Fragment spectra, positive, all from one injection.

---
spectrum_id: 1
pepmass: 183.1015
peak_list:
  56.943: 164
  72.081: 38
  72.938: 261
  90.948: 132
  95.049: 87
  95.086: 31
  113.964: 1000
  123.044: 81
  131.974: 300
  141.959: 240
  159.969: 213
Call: Likely inorganic or metal-containing ion. Confidence 0.80. tR 84 s.

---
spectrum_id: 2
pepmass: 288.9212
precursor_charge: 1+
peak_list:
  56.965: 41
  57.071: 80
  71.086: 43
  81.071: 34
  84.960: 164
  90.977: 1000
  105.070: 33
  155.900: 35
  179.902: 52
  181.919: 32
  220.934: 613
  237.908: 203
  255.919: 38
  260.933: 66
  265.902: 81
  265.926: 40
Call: Likely inorganic or metal-containing ion. Confidence 0.80. tR 100 s.

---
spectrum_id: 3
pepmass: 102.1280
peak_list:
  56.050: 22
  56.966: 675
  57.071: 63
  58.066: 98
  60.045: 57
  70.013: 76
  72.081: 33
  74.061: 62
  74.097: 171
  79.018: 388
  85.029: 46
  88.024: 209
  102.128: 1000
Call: Ion formula C6H16N+; adduct and structure open. tR 95 s.

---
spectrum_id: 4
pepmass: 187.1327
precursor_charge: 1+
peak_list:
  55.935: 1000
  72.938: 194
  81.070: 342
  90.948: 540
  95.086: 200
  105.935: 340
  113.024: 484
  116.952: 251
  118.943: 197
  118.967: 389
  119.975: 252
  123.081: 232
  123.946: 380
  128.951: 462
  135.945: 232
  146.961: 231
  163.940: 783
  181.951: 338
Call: Ion C10H19O3+, likely [M+H]+ of C10H18O3; structure open. Much of the strong signal is not assigned to this ion. tR 87 s.

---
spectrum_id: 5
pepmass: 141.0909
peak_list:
  55.055: 90  # C4H7+ loss of C4H6O2
  57.071: 97  # C4H9+ loss of C4H4O2
  67.055: 344  # C5H7+ loss of C3H6O2
  71.050: 188  # C4H7O+ loss of C4H6O
  72.081: 155
  81.034: 79  # C5H5O+ loss of C3H8O
  81.070: 286  # C6H9+ loss of C2H4O2
  85.029: 133  # C4H5O2+ loss of C4H8
  95.050: 228  # C6H7O+ loss of C2H6O
  95.086: 1000  # C7H11+ loss of CH2O2
  97.065: 437  # C6H9O+ loss of C2H4O
  99.044: 119  # C5H7O2+ loss of C3H6
  113.096: 101  # C7H13O+ loss of CO
  116.973: 120
  117.966: 113
  123.044: 146
  123.081: 159  # C8H11O+ loss of H2O
  141.091: 295  # C8H13O2+ precursor
Call: Ion C8H13O2+, likely [M+H]+ of C8H12O2; structure open. Confidence 0.73. tR 94 s.
Possible structures for C8H14O3 [M+H-H2O]+ (probability): 2-Oxooctanoic acid, CCCCCCC(=O)C(=O)O 0.10; 4-keto-n-caprylic acid, CCCCC(=O)CCC(=O)O 0.04; something else 0.86

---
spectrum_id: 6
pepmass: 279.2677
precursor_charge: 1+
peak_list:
  55.055: 69  # C4H7+
  57.071: 215  # C4H9+
  67.055: 279  # C5H7+
  69.071: 101  # C5H9+
  79.055: 138  # C6H7+
  81.070: 306  # C6H9+
  83.086: 105  # C6H11+
  93.070: 151  # C7H9+
  95.086: 261  # C7H11+
  97.102: 73  # C7H13+
  107.086: 99  # C8H11+
  109.101: 134  # C8H13+
  121.101: 191  # C9H13+
  123.117: 48  # C9H15+
  135.117: 131  # C10H15+
  149.023: 1000
  261.257: 96
  279.268: 84  # C19H35O+ precursor
Call: Ion formula C19H35O+; adduct and structure open. Confidence 0.98. tR 99 s.

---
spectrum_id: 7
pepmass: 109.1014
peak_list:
  53.039: 92  # C4H5+ loss of C4H8
  55.055: 70  # C4H7+ loss of C4H6
  67.055: 1000  # C5H7+ loss of C3H6
  79.055: 171  # C6H7+ loss of C2H6
  81.034: 199
  81.070: 449  # C6H9+ loss of C2H4
  86.007: 234
  95.012: 32
  109.101: 671  # C8H13+ precursor
Call: Ion formula probably C8H13+. Confidence 0.63. tR 102 s.

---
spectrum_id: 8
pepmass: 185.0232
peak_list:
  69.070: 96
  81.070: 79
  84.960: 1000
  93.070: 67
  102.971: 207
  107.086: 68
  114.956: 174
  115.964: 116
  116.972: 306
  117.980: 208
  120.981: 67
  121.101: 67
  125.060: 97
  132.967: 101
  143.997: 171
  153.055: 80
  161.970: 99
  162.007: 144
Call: Likely inorganic or metal-containing ion. Confidence 0.80. tR 72 s.

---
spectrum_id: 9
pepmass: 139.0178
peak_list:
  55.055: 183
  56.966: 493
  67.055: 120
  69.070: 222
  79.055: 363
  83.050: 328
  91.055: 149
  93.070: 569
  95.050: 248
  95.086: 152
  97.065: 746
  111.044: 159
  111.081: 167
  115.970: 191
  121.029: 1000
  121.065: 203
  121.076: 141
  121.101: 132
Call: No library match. No confident formula. Fragments with one fitting formula: 55.055 C4H7+. tR 97 s.

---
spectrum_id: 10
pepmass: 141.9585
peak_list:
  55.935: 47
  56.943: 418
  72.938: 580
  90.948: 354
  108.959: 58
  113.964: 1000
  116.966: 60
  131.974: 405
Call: Likely inorganic or metal-containing ion. Confidence 0.80. tR 87 s.

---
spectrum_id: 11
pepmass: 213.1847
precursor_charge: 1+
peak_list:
  55.055: 613  # C4H7+
  57.071: 445  # C4H9+
  67.055: 594  # C5H7+
  69.071: 612  # C5H9+
  71.050: 313  # C4H7O+
  79.055: 447  # C6H7+
  81.070: 856  # C6H9+
  83.086: 368  # C6H11+
  93.070: 561  # C7H9+
  95.086: 1000  # C7H11+
  97.101: 438  # C7H13+
  99.081: 300  # C6H11O+
  107.086: 522  # C8H11+
  109.101: 429  # C8H13+
  121.101: 496
  135.117: 349  # C10H15+ loss of C3H10O2
  153.091: 392
  213.185: 639  # C13H25O2+ precursor
Call: Ion C13H25O2+, likely [M+H]+ of C13H24O2; structure open. Confidence 0.87. tR 93 s.

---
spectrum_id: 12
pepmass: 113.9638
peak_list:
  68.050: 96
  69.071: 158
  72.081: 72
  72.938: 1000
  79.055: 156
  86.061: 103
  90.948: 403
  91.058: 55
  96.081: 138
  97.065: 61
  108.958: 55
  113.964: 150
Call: Reads as iron adduct ion (FeC2H4NO+). Confidence 0.97. tR 100 s.

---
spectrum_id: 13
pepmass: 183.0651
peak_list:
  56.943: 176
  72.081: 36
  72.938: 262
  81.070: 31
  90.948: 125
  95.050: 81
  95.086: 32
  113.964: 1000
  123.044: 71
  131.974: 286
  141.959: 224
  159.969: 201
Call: Ion C9H11O4+, likely [M+H]+ of C9H10O4; structure open. Much of the strong signal is not assigned to this ion. tR 87 s.

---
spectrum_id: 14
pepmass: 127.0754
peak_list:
  53.039: 106  # C4H5+ loss of C3H6O2
  57.034: 47  # C3H5O+ loss of C4H6O
  67.055: 68  # C5H7+ loss of C2H4O2
  71.050: 107  # C4H7O+ loss of C3H4O
  79.055: 77  # C6H7+ loss of CH4O2
  81.034: 366  # C5H5O+ loss of C2H6O
  81.070: 449  # C6H9+ loss of CH2O2
  84.045: 43
  84.960: 99
  85.029: 115  # C4H5O2+ loss of C3H6
  85.065: 85  # C5H9O+ loss of C2H2O
  85.964: 43
  99.045: 41  # C5H7O2+ loss of C2H4
  99.081: 74  # C6H11O+ loss of CO
  109.029: 1000
  109.065: 115  # C7H9O+ loss of H2O
  109.101: 80
  127.075: 203  # C7H11O2+ precursor
Call: Ion formula C7H11O2+; adduct and structure open. Confidence 0.99. tR 92 s.

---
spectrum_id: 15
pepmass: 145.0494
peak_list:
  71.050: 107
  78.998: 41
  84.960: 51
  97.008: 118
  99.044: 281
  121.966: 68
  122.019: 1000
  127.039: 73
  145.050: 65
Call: Ion formula C6H9O4+; adduct and structure open. Much of the strong signal is not assigned to this ion. tR 77 s.

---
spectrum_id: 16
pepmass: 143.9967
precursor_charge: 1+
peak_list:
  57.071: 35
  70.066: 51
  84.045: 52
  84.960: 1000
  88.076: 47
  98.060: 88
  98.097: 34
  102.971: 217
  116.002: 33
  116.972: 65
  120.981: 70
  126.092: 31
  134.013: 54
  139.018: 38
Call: Reads as calcium adduct ion (CaC4H5N2Na+). Confidence 0.80. tR 78 s.

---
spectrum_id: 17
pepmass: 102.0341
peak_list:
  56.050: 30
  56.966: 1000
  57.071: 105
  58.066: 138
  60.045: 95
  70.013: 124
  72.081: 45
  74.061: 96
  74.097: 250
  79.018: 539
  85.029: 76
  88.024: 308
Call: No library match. No confident formula. tR 94 s.

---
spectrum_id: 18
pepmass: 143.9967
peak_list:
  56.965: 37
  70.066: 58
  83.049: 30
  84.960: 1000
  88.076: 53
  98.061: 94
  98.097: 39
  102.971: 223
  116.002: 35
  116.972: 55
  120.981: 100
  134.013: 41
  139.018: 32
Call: Reads as calcium adduct ion (CaC4H5N2Na+). Confidence 0.80. tR 100 s.

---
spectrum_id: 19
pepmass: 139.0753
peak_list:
  55.055: 169  # C4H7+ loss of C4H4O2
  56.965: 416
  67.055: 149  # C5H7+ loss of C3H4O2
  69.071: 199  # C5H9+ loss of C3H2O2
  79.055: 298  # C6H7+ loss of C2H4O2
  83.050: 332  # C5H7O+ loss of C3H4O
  91.055: 149  # C7H7+ loss of CH4O2
  93.070: 475  # C7H9+ loss of CH2O2
  95.050: 240  # C6H7O+ loss of C2H4O
  95.086: 140  # C7H11+ loss of CO2
  97.065: 650  # C6H9O+ loss of C2H2O
  111.044: 144  # C6H7O2+ loss of C2H4
  111.081: 144  # C7H11O+ loss of CO
  115.970: 148
  121.029: 1000
  121.065: 213  # C8H9O+ loss of H2O
  121.101: 135
  139.075: 567  # C8H11O2+ precursor
Call: Ion formula C8H11O2+; adduct and structure open. Confidence 1.00. tR 93 s.

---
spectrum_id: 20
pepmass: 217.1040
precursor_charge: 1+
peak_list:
  55.055: 90  # C4H7+
  57.071: 36  # C4H9+
  69.070: 57  # C5H9+
  80.948: 99
  83.050: 50  # C5H7O+
  93.070: 39  # C7H9+
  99.044: 47  # C5H7O2+
  101.060: 54  # C5H9O2+
  107.086: 37  # C8H11+
  111.044: 126  # C6H7O2+
  119.086: 41
  121.101: 45
  125.096: 59  # C8H13O+ loss of H5NaO4
  129.054: 34  # C6H9O3+ loss of C2H9NaO2
  129.070: 62
  155.070: 131
  173.081: 136
  217.104: 1000  # C8H18NaO5+ precursor
Call: Ion formula probably C8H18NaO5+. This spectrum alone may not be enough to confirm it. Confidence 0.57. tR 78 s.

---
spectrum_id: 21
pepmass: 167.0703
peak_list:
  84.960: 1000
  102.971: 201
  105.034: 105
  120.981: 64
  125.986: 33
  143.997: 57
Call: Ion formula C9H11O3+; adduct and structure open. Much of the strong signal is not assigned to this ion. tR 72 s.

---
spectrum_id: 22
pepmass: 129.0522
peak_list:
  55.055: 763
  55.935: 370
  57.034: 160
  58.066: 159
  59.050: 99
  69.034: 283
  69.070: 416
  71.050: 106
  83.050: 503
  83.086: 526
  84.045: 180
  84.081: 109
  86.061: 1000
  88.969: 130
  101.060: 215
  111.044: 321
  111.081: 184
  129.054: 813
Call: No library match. No confident formula. Fragments with one fitting formula: 84.045 C4H6NO+, 59.050 C3H7O+, 57.034 C3H5O+. tR 86 s.

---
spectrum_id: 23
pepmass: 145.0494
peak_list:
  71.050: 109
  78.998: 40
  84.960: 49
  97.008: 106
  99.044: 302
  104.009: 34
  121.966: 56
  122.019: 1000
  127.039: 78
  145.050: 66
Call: Ion formula C6H9O4+; adduct and structure open. Much of the strong signal is not assigned to this ion. tR 99 s.

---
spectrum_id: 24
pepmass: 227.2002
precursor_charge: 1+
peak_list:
  55.055: 280  # C4H7+
  57.071: 248  # C4H9+
  67.055: 247  # C5H7+
  69.070: 427  # C5H9+
  71.050: 135  # C4H7O+
  79.055: 147  # C6H7+
  81.070: 304  # C6H9+
  83.086: 256  # C6H11+
  90.977: 1000
  93.070: 258  # C7H9+
  95.086: 411  # C7H11+
  107.086: 191  # C8H11+
  109.101: 268  # C8H13+
  121.101: 195  # C9H13+
  135.117: 160
  191.179: 130  # C14H23+ loss of 2 H2O
  209.154: 130
  227.200: 326  # C14H27O2+ precursor
Call: Ion C14H27O2+, likely [M+H]+ of C14H26O2; structure open. Confidence 0.95. tR 84 s.

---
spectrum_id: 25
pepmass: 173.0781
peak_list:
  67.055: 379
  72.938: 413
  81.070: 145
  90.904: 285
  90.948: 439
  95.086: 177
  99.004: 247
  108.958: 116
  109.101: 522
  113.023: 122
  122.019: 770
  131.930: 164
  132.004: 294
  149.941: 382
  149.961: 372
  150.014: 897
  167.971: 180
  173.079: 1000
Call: Ion formula probably C6H14NaO4+. This spectrum alone may not be enough to confirm it. Much of the strong signal is not assigned to this ion. tR 88 s.

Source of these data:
Mass spectrometer: Q Exactive Plus
Method: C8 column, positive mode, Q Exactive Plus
Run type: blank
Dataset: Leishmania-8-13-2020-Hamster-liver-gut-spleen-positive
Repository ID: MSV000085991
